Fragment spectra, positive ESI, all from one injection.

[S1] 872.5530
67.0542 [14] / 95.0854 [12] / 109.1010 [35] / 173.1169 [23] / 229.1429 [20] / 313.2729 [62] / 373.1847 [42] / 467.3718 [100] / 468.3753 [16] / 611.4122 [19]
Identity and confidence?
Fragments with one fitting formula: 173.1169 C9H17O3+, 109.1010 C8H13+, 95.0854 C7H11+, 67.0542 C5H7+. No formula scored well. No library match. Retention 468 s.

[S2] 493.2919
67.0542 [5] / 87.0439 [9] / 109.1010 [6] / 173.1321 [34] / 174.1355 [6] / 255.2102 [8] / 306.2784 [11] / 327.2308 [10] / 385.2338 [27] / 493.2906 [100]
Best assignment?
Fragments with one fitting formula: 173.1321 C13H17+, 109.1010 C8H13+, 87.0439 C4H7O2+, 67.0542 C5H7+. No formula scored well. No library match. Retention 475 s.

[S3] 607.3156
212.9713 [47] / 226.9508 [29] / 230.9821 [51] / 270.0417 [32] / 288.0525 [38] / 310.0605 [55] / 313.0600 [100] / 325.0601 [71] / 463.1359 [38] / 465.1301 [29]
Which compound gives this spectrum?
Ranked ion formulas (unconfirmed): C29H53O9P2+ (score 0.25, explains 82%). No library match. Retention 482 s.

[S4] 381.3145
57.0701 [17] <C4H9+> / 69.0698 [91] <C5H9+> / 81.0697 [11] <C6H9+> / 83.0854 [27] <C6H11+> / 125.1323 [10] <C9H17+> / 161.0957 [12] <C11H13O+> / 163.1114 [13] <C11H15O+> / 178.0859 [15] / 255.1739 [21] <C18H23O+ loss of C9H18> / 381.3142 [100] <precursor>
Annotation?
Tentative composition C27H41O+. Estimated probability 0.63. Retention 490 s.

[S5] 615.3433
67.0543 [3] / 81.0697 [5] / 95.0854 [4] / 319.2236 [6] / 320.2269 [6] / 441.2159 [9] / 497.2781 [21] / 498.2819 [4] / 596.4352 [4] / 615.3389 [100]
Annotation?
Fragments with one fitting formula: 95.0854 C7H11+, 81.0697 C6H9+, 67.0543 C5H7+. No formula scored well. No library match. Retention 493 s.

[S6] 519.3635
89.0618 [2] / 209.1144 [19] <C10H18NaO3+> / 236.1250 [3] / 241.1405 [8] <C11H22NaO4+> / 299.0612 [2] / 301.2130 [5] <C18H30NaO2+> / 487.3383 [100] <C28H48NaO5+ loss of CH4O> / 488.3418 [16] / 519.3649 [64] <precursor>
What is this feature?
Likely formula C29H52O6 ([M+Na]+, ion C29H52NaO6+). Estimated probability 0.71. Retention 507 s.

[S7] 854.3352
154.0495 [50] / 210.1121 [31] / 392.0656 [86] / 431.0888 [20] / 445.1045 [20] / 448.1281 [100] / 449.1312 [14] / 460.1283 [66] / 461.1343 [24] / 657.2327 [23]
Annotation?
Fragments with one fitting formula: 154.0495 C7H8NO3+. No formula scored well. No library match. Retention 512 s.

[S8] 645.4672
81.0698 [6] <C6H9+> / 95.0853 [7] <C7H11+> / 286.1406 [22] <C14H22O6+•> / 351.2495 [32] <C19H36NaO4+> / 353.2288 [13] <C18H34NaO5+> / 367.2440 [15] <C19H36NaO5+> / 389.1555 [5] / 445.2173 [6] / 627.4712 [6] / 645.4698 [100] <precursor>
Identity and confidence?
Tentative composition C37H66NaO7+. This scan alone may not settle the call. Estimated probability 0.70. Retention 521 s.

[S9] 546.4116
95.0853 [2] <C7H11+> / 149.0740 [4] / 177.0882 [3] <C9H14NaO2+> / 185.0805 [17] <C9H13O4+> / 209.1144 [18] <C10H18NaO3+> / 241.1405 [26] <C11H22NaO4+> / 306.2785 [3] <C20H36NO+> / 338.3051 [3] <C21H40NO2+> / 415.3351 [5] / 546.4122 [100] <precursor>
Annotation?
Tentative composition C31H57NNaO5+. Another ion of the same compound would help confirm this. Estimated probability 0.70. Retention 533 s.

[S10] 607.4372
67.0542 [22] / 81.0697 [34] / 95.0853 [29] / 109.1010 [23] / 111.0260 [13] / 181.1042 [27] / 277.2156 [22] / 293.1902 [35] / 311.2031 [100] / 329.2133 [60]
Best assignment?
Fragments with one fitting formula: 109.1010 C8H13+, 95.0853 C7H11+, 81.0697 C6H9+, 67.0542 C5H7+. Ranked ion formulas (unconfirmed): C36H63O5S+ (score 0.13, explains 93%). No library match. Retention 541 s.

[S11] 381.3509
69.0699 [93] <C5H9+> / 81.0698 [100] <C6H9+> / 95.0854 [51] <C7H11+> / 133.1009 [49] <C10H13+> / 145.1009 [70] <C11H13+> / 147.1166 [42] <C11H15+> / 159.1165 [60] <C12H15+> / 161.0958 [56] / 178.0860 [81] / 381.3528 [82] <precursor>
Identity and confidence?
Likely formula C28H48O2 ([M+H-2H2O]+, ion C28H45+). Class: Steroids and steroid derivatives. Estimated probability 0.78. Retention 543 s.

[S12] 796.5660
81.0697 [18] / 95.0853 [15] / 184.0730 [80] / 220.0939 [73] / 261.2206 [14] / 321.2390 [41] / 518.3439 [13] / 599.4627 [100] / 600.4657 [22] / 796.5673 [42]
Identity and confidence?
Fragments with one fitting formula: 95.0853 C7H11+, 81.0697 C6H9+. No formula scored well. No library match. Retention 546 s.

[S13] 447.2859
187.0362 [100] <C9H8NaO3+> / 188.0396 [5] / 214.1069 [3] / 228.0625 [7] / 336.0029 [3] / 392.0654 [10] / 447.2855 [29] <precursor>
What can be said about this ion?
Likely formula C28H40O3 ([M+Na]+, ion C28H40NaO3+). This scan alone may not settle the call. Estimated probability 0.85. Retention 551 s.

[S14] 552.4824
57.0701 [27] <C4H9+> / 71.0854 [28] <C5H11+> / 85.1010 [21] <C6H13+> / 89.0595 [100] / 97.1010 [7] <C7H13+> / 130.0860 [8] / 133.0856 [53] / 177.1118 [16] / 283.1744 [15] <C12H27O7+> / 535.4556 [19] <C30H63O7+ loss of NH3>
Annotation?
Tentatively CCCCCCCCCCCCCCCCCCOCCOCCOCCOCCOCCOCCO or a related isomer (C30H62O7, [M+NH4]+). Estimated probability 0.66. Retention 566 s.
Structure candidates for C30H62O7 [M+NH4]+, most likely first: CCCCCCCCCCCCCCCCCCOCCOCCOCCOCCOCCOCCO: 66%; other: 34%

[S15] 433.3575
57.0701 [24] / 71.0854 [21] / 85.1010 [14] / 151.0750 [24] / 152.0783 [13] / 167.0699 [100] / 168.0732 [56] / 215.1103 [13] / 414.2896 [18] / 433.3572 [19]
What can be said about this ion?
Tentative composition C28H47O3+. The selected precursor is its M+2 isotope peak. Estimated probability 0.69. Retention 609 s.

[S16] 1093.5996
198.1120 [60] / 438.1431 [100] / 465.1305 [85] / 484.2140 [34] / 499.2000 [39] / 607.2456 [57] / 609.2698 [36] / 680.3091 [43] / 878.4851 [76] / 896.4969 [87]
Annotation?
No formula scored well. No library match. Retention 612 s.

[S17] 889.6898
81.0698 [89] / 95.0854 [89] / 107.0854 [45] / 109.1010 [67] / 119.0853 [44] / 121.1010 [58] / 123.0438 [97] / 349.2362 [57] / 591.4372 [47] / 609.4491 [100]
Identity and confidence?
Fragments with one fitting formula: 123.0438 C7H7O2+, 119.0853 C9H11+, 109.1010 C8H13+, 107.0854 C8H11+, 95.0854 C7H11+, 81.0698 C6H9+. No formula scored well. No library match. Retention 616 s.

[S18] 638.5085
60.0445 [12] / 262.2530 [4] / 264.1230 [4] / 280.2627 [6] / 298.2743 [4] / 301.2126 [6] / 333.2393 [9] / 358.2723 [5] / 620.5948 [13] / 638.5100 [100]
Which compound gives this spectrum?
Fragments with one fitting formula: 60.0445 C2H6NO+. No formula scored well. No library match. Retention 624 s.

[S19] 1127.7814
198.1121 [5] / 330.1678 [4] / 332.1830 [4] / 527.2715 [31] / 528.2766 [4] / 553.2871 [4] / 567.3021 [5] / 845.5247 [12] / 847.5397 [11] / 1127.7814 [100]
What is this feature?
No formula scored well. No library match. Retention 628 s.

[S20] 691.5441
81.0698 [2] <C6H9+> / 83.0853 [1] <C6H11+> / 95.0854 [1] <C7H11+> / 283.2617 [2] <C18H35O2+> / 339.2881 [2] <C21H39O3+> / 353.2652 [29] <C19H38NaO4+> / 354.2674 [2] / 409.2926 [8] / 535.3318 [3] / 691.5451 [100] <precursor>
Which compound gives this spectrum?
Tentative composition C40H76NaO7+. Another ion of the same compound would help confirm this. Estimated probability 0.60. Retention 644 s.

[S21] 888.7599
67.0543 [74] <C5H7+> / 81.0697 [96] <C6H9+> / 93.0697 [51] <C7H9+> / 95.0853 [93] <C7H11+> / 107.0852 [43] <C8H11+> / 109.1010 [100] <C8H13+> / 261.2208 [68] <C18H29O+> / 329.2105 [46] <C21H29O3+> / 575.5026 [53] <C37H67O4+> / 597.4868 [58]
Which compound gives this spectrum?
Tentative composition C55H102NO7+. Retention 693 s.

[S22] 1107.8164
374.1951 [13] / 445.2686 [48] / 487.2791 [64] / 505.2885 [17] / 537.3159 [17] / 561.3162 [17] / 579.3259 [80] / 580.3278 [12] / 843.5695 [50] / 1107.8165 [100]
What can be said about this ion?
No formula scored well. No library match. Retention 708 s.

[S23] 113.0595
59.0605 [7] / 69.0334 [65] <C4H5O+ loss of C2H4O> / 69.0698 [5] <C5H9+ loss of CO2> / 70.0651 [5] / 71.0603 [7] / 79.0541 [5] / 89.0015 [8] / 96.0806 [8] / 98.0071 [7] / 113.0595 [100] <precursor>
Which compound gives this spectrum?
Ion formula C6H9O2+; adduct and structure open. This scan alone may not settle the call. Estimated probability 0.94. Retention 726 s.
Structure candidates for C6H10O3 [M+H-H2O]+, most likely first: (Hydroxyethyl)methacrylate, C=C(C)C(=O)OCCO: 19%; other: 81%

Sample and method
Organism: Alternaria
Instrument: Q Exactive
Run details: method: C18 reverse phase, positive ESI, Q Exactive; material: fungal culture extract; extract: ethyl acetate; time: 3 weeks
Title: Chemical and Genetic Fungal Diversity
Keywords: LCMS, ALTERNARIA
